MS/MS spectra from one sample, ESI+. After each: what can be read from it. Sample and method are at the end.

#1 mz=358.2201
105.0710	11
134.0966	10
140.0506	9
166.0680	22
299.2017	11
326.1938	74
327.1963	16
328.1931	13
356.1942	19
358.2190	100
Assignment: Tentative composition C22H32NOS+. This ion alone may not settle the call. (p = 0.87). Retention 4.1 min.
Annotated peaks: m/z 134.0966 C9H12N+; m/z 166.0680 C9H12NS+; m/z 326.1938 C21H28NS+; m/z 358.2190 C22H32NOS+ (precursor)

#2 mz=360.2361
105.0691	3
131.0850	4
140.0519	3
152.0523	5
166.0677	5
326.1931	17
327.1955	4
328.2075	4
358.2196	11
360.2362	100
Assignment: Tentatively Curacin D, C=CCC(CCC=CC=CCCC=CC1CSC(C2CC2C)=N1)OC or a related isomer (C22H33NOS, [M+H]+). (p = 0.51). Retention 4.7 min.
Annotated peaks: m/z 105.0691 C8H9+; m/z 131.0850 C10H11+; m/z 140.0519 C7H10NS+; m/z 152.0523 C8H10NS+; m/z 166.0677 C9H12NS+; m/z 326.1931 C21H28NS+; m/z 328.2075 C21H30NS+; m/z 360.2362 C22H34NOS+ (precursor)
Candidates for C22H33NOS [M+H]+, with the chance of each: Curacin D, C=CCC(CCC=CC=CCCC=CC1CSC(C2CC2C)=N1)OC, p=0.35; C=CCC(O)CCC(C)=CC=CCCC=CC1CSC(C2CC2C)=N1, p=0.09; C=CCC(CCC(C)=CC=CCCC=CC1CSC(C2CC2)=N1)OC, p=0.09; other, p=0.47

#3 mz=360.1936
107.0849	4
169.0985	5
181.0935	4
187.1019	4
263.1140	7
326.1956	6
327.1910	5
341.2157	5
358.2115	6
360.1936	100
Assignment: Ion formula C22H27NNaO2+; adduct and structure open. This ion alone may not settle the call. Retention 4.2 min.

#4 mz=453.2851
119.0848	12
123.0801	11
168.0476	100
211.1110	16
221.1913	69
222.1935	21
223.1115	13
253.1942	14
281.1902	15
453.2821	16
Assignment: By mass alone: 119.0848 C9H11+. Retention 3.8 min.

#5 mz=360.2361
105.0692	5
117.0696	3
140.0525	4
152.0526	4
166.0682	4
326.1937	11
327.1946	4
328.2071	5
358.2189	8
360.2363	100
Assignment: Tentatively Curacin D, C=CCC(CCC=CC=CCCC=CC1CSC(C2CC2C)=N1)OC or a related isomer (C22H33NOS, [M+H]+). (p = 0.51). Retention 4.8 min.
Annotated peaks: m/z 105.0692 C8H9+; m/z 117.0696 C9H9+; m/z 140.0525 C7H10NS+; m/z 152.0526 C8H10NS+; m/z 166.0682 C9H12NS+; m/z 326.1937 C21H28NS+; m/z 328.2071 C21H30NS+; m/z 360.2363 C22H34NOS+ (precursor)
Candidates for C22H33NOS [M+H]+, with the chance of each: Curacin D, C=CCC(CCC=CC=CCCC=CC1CSC(C2CC2C)=N1)OC, p=0.35; C=CCC(O)CCC(C)=CC=CCCC=CC1CSC(C2CC2C)=N1, p=0.09; C=CCC(CCC(C)=CC=CCCC=CC1CSC(C2CC2)=N1)OC, p=0.09; other, p=0.47

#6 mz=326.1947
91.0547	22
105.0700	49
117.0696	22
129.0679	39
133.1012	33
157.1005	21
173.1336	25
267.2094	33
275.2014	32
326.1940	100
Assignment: By mass alone: 173.1336 C13H17+, 157.1005 C12H13+, 133.1012 C10H13+, 117.0696 C9H9+, 105.0700 C8H9+, 91.0547 C7H7+. Retention 4.5 min.

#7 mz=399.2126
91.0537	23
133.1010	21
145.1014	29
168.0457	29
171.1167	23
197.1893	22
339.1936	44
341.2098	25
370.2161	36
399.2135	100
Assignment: Tentative composition C22H32NaO5+. This scan alone may not settle the call. (p = 0.80). Retention 4.0 min.
Annotated peaks: m/z 91.0537 C7H7+; m/z 133.1010 C10H13+; m/z 145.1014 C11H13+; m/z 171.1167 C13H15+; m/z 197.1893 C13H25O+; m/z 339.1936 C20H28NaO3+; m/z 399.2135 C22H32NaO5+ (precursor)

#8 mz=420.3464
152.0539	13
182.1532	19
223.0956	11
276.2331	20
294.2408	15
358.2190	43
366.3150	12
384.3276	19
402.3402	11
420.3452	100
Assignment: Tentative composition C26H46NO3+. Retention 4.3 min.

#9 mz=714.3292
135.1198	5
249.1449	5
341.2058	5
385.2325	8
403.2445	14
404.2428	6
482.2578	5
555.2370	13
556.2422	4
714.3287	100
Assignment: C37H49N5NaO6S+; most likely C37H49N5O6S as [M+Na]+. No structure assigned. This scan alone may not settle the call. (p = 0.72). Retention 4.8 min.

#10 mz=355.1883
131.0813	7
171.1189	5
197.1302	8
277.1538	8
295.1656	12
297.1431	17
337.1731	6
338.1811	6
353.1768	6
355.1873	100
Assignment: Tentative composition C20H28NaO4+. This scan alone may not settle the call. Retention 3.9 min.

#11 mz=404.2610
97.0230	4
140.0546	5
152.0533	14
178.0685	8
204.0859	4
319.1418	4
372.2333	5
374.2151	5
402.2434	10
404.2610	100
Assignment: Precursor loses CH4O to 372.2333. Retention 4.2 min.

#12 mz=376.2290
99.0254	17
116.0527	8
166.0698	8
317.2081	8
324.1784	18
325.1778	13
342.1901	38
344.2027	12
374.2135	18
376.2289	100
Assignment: Tentative composition C22H34NO2S+. This scan alone may not settle the call. Retention 4.1 min.

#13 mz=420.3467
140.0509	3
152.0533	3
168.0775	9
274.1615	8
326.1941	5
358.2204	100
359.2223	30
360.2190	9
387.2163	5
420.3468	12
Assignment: Tentative composition C26H46NO3+. This scan alone may not settle the call. Some main peaks are unassigned, so the spectrum may be mixed. Retention 4.1 min.

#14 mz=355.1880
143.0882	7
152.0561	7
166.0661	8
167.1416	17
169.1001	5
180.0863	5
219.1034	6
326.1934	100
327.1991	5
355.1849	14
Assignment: Tentative composition C20H28NaO4+. This scan alone may not settle the call. Some main peaks are unassigned, so the spectrum may be mixed. Retention 4.4 min.

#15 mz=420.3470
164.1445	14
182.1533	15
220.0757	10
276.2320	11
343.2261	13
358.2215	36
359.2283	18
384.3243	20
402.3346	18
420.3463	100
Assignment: Tentative composition C26H46NO3+. Retention 4.3 min.

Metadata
Sample origin: Cyanobacteria
Instrument: maXis
Study: Cyanobacteria Plate 32 33 34
